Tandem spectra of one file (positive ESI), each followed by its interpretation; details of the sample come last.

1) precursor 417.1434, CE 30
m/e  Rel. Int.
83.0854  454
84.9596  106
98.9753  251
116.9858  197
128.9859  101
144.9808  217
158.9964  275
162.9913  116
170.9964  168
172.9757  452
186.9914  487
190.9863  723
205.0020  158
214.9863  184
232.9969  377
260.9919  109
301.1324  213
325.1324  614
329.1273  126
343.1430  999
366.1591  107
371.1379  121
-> Likely metal adduct ion. (p = 0.57).

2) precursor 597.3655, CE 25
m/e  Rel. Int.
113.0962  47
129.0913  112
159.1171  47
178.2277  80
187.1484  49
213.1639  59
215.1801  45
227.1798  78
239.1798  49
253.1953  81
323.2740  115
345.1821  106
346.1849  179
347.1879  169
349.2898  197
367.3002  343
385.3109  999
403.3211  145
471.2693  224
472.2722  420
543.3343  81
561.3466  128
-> Fragments with one fitting formula: 129.0913 C7H13O2+. Tentative formulas, best first: C33H49N4O6+, score 0.12.

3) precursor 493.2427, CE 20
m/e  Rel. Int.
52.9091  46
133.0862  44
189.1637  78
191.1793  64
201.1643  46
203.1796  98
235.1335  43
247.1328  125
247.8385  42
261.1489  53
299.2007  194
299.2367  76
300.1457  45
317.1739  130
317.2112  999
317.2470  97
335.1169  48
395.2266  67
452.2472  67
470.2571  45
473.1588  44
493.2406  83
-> Best ion formula, uncertain: C26H37O9+. This ion alone may not settle the call. (p = 0.74).
Peak assignments: 133.0862 C6H13O3+; 189.1637 C14H21+; 191.1793 C14H23+; 201.1643 C15H21+; 203.1796 C15H23+; 235.1335 C14H19O3+; 247.1328 C15H19O3+; 261.1489 C16H21O3+; 299.2007 C20H27O2+; 299.2367 C21H31O+; 317.2112 C20H29O3+; 493.2406 precursor

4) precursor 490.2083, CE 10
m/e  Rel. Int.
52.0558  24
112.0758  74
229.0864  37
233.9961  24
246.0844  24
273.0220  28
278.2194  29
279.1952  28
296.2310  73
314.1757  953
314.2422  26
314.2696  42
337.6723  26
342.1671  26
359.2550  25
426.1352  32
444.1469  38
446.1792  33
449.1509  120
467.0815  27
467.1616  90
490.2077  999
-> Ion C25H32NO9+, likely [M+H]+ of C25H31NO9; structure open. A better scan would help confirm this. (p = 0.83).
Peak assignments: 112.0758 C6H10NO+; 314.1757 C19H24NO3+; 490.2077 precursor
Chance of each structure for C25H31NO9 [M+H]+: COc1cc(C=CC=CC=CC(=O)N2CCCCC2)ccc1OC1OC(C(=O)O)C(O)C(O)C1O (in silico) (12%); other (88%)

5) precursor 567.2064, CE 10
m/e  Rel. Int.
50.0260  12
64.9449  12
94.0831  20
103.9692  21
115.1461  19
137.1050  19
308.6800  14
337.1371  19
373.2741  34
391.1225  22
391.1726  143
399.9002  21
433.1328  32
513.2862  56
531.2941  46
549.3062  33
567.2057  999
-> Ion formula C25H36NaO13+; adduct and structure open. This ion alone may not settle the call.

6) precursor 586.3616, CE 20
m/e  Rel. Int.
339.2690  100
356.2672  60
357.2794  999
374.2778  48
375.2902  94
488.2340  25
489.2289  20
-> [M+NH4]+ of C30H48O10; probably CC(CCC(=O)O)C1CCC2C3C(O)CC4CC(OC5OC(C(=O)O)C(O)C(O)C5O)CCC4(C)C3CCC12C or a near isomer. Likely class: Steroids and steroid derivatives. (p = 0.75).
Peak assignments: 357.2794 C24H37O2+; 375.2902 C24H39O3+
Chance of each structure for C30H48O10 [M+NH4]+: CC(CCC(=O)O)C1CCC2C3C(O)CC4CC(OC5OC(C(=O)O)C(O)C(O)C5O)CCC4(C)C3CCC12C (12%); chenodeoxycholoyl-24-O-(beta-glucuronate), CC(CCC(=O)OC1OC(C(=O)O)C(O)C(O)C1O)C1CCC2C3C(O)CC4CC(O)CCC4(C)C3CCC12C (11%); deoxycholic acid 3-glucuronide, CC(CCC(=O)O)C1CCC2C3CCC4CC(OC5OC(C(=O)O)C(O)C(O)C5O)CCC4(C)C3CC(O)C12C (5%); hyodeoxycholate 6-O-(beta-glucuronate), CC(CCC(=O)O)C1CCC2C3CC(OC4OC(C(=O)O)C(O)C(O)C4O)C4CC(O)CCC4(C)C3CCC12C (4%); other (68%)

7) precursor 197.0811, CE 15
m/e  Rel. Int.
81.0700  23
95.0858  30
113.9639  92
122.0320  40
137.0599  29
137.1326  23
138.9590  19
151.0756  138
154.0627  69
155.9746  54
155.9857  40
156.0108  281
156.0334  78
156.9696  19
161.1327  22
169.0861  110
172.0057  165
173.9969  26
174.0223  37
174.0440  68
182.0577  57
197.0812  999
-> Ion C10H13O4+, likely [M+H]+ of C10H12O4; structure open.

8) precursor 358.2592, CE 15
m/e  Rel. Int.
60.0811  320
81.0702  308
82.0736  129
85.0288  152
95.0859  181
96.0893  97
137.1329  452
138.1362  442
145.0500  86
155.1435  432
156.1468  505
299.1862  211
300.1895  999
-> Ion formula C19H36NO5+; adduct and structure open. Much of the strong signal is not assigned to this ion.

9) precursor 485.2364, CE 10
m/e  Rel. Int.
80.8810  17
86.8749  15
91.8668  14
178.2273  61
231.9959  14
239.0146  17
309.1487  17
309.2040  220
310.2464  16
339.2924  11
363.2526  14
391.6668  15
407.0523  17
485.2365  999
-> Best ion formula, uncertain: C22H38NaO10+. (p = 0.55).
Peak assignments: 309.2040 C16H30NaO4+; 485.2365 precursor

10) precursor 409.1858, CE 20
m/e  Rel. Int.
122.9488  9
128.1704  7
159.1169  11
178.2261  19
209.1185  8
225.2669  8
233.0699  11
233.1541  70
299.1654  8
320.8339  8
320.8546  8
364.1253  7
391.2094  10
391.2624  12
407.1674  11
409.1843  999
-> Mass differences fit C6H8O6 to 233.1541. Fragments with one fitting formula: 159.1169 C12H15+.

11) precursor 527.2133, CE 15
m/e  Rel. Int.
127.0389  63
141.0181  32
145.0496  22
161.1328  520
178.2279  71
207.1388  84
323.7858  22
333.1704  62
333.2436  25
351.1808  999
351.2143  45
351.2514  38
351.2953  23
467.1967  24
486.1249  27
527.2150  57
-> Mass differences fit C6H8O6 to 351.1808. Fragments with one fitting formula: 161.1328 C12H17+, 127.0389 C6H7O3+.

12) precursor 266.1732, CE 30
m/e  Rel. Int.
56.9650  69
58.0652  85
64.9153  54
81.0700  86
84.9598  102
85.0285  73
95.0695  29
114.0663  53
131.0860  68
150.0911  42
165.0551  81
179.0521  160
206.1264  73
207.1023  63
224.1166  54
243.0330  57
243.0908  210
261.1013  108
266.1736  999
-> Ion formula C13H25NNaO3+; adduct and structure open. This ion alone may not settle the call.

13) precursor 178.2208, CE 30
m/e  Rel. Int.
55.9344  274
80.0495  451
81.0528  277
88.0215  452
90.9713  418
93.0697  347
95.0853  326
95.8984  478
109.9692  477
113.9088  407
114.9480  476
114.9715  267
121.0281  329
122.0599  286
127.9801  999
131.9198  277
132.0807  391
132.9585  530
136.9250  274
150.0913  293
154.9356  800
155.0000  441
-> No annotation.

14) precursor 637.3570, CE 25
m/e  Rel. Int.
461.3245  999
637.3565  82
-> Best ion formula, uncertain: C32H54NaO11+. Likely class: Steroids and steroid derivatives. (p = 0.80).
Peak assignments: 461.3245 C26H46NaO5+; 637.3565 precursor

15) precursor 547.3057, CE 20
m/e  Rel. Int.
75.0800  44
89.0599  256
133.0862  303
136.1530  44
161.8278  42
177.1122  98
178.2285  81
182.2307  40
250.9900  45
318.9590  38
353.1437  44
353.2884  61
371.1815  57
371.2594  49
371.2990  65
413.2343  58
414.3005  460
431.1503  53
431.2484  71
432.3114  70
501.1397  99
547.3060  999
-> Best ion formula, uncertain: C26H47N2O8S+. This spectrum alone may not be enough to confirm it. (p = 0.65).
Peak assignments: 75.0800 C4H11O+; 89.0599 C4H9O2+; 133.0862 C6H13O3+; 177.1122 C8H17O4+; 353.2884 C22H41OS+; 371.1815 C17H27N2O7+; 371.2594 C24H35O3+; 371.2990 C22H43O2S+; 431.2484 C25H37NO3S+•; 547.3060 precursor
Chance of each structure for C26H43NO8S [M+NH4]+: CC(CCC(=O)NCC(=O)O)C1CCC2C3C(O)CC4CC(OS(=O)(=O)O)CCC4(C)C3CCC12C (9%); glycochenodeoxycholic acid 7-sulfate, CC(CCC(=O)NCC(=O)O)C1CCC2C3C(OS(=O)(=O)O)CC4CC(O)CCC4(C)C3CCC12C (4%); other (87%)

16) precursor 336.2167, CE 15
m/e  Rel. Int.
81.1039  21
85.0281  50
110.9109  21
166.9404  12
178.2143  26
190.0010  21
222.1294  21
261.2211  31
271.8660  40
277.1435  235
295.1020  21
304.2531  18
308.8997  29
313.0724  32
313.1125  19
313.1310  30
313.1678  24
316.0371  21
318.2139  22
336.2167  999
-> Ion formula C19H30NO4+; adduct and structure open. A better scan would help confirm this. (p = 0.94).
Peak assignments: 85.0281 C4H5O2+; 261.2211 C18H29O+ (CHNO3 lost); 277.1435 C16H21O4+ (C3H9N lost); 336.2167 precursor

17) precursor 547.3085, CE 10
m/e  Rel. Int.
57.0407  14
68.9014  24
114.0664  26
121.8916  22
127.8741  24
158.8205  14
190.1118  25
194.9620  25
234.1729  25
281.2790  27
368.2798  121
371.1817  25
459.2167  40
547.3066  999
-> Best ion formula, uncertain: C25H48NaO11+. This ion alone may not settle the call.

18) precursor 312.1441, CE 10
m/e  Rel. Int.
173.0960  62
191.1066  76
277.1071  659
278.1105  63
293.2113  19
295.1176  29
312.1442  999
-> Best ion formula, uncertain: C15H22NO6+. (p = 0.65).
Peak assignments: 173.0960 C12H13O+; 191.1066 C12H15O2+; 277.1071 C15H17O5+ (H2O + NH3 lost); 295.1176 C15H19O6+ (NH3 lost); 312.1442 precursor

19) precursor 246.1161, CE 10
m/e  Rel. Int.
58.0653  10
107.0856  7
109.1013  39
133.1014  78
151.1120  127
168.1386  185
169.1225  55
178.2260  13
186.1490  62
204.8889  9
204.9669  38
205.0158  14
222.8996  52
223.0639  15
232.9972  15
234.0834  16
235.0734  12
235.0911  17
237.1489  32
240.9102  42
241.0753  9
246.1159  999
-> Fragments with one fitting formula: 169.1225 C10H17O2+, 168.1386 C10H18NO+, 151.1120 C10H15O+, 109.1013 C8H13+, 58.0653 C3H8N+. Tentative formulas, best first: C11H20NO3S+, score 0.43.

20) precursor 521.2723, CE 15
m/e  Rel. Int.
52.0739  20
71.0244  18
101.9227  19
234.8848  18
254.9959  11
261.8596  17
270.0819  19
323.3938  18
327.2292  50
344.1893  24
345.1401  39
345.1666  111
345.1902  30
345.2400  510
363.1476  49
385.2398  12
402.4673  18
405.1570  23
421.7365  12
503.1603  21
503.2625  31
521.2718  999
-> Mass differences fit C6H8O6 to 345.2400.

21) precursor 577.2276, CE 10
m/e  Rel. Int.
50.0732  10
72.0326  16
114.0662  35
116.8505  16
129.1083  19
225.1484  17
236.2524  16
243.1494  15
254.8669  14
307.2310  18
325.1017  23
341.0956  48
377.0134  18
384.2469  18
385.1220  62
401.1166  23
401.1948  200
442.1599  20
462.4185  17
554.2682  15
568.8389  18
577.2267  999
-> Ion C27H38NaO12+, likely [M+Na]+ of C27H38O12; structure open. This ion alone may not settle the call. (p = 0.83).
Peak assignments: 225.1484 C13H21O3+; 401.1948 C21H30NaO6+; 577.2267 precursor

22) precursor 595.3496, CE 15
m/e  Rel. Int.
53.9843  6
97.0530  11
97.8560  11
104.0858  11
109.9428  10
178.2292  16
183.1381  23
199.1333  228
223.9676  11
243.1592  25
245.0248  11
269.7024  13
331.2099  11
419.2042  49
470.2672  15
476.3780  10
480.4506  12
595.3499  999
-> Best ion formula, uncertain: C33H47N4O6+. A better scan would help confirm this. (p = 0.71).
Peak assignments: 183.1381 C11H19O2+; 199.1333 C11H19O3+; 243.1592 C13H23O4+; 595.3499 precursor

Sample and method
Source given for the study: Homo sapiens
Data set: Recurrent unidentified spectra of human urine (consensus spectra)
